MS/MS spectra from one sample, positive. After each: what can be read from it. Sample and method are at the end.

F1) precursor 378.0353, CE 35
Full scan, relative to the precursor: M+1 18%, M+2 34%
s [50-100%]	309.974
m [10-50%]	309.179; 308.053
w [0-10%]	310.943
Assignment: Reads as inorganic or metal-containing ion. Estimated probability 0.80. It comes off at 7.7 min.

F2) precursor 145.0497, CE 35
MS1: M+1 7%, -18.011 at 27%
s [50-100%]	127.039 [C6H7O3+ (loss of H2O)]
m [10-50%]	99.048
w [0-10%]	128.024; 123.070; 97.026; 84.962; 75.007
Assignment: Ion formula probably C6H9O4+. A better scan would help confirm this. Estimated probability 0.75. It comes off at 7.7 min.

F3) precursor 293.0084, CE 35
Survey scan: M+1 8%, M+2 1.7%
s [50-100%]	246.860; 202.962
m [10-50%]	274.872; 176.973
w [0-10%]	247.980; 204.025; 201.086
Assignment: Reads as inorganic or metal-containing ion. Estimated probability 0.80. It comes off at 7.7 min.

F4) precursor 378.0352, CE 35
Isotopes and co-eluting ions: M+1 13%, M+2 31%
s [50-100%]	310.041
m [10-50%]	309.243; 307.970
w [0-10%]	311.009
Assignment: Reads as inorganic or metal-containing ion. A better scan would help confirm this. Estimated probability 0.78. It comes off at 7.7 min.

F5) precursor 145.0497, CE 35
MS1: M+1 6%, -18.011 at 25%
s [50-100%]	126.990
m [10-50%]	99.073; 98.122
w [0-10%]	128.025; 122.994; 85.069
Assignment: Ion formula probably C6H9O4+. A better scan would help confirm this. Much of the strong signal is not assigned to this ion. It comes off at 7.7 min.

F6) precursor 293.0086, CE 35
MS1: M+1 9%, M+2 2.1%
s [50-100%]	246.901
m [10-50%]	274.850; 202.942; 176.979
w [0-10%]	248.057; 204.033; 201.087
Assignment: Reads as inorganic or metal-containing ion. Estimated probability 0.65. It comes off at 7.7 min.

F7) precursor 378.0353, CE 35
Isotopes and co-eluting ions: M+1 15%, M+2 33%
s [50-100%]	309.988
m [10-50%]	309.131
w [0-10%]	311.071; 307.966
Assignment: Reads as inorganic or metal-containing ion. Estimated probability 0.65. It comes off at 7.8 min.

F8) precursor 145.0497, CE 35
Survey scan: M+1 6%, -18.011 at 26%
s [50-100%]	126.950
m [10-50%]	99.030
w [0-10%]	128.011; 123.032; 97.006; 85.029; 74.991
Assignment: Ion formula probably C6H9O4+. Much of the strong signal is not assigned to this ion. It comes off at 7.8 min.

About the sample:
Listed for the study as a whole: Jatropha curcas, blank sample
Mass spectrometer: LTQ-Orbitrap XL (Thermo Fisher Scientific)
This injection: isolate: KDRI2022_SE15_JC0004; organism: Jatropha curcas; dev stage: stage 4
Data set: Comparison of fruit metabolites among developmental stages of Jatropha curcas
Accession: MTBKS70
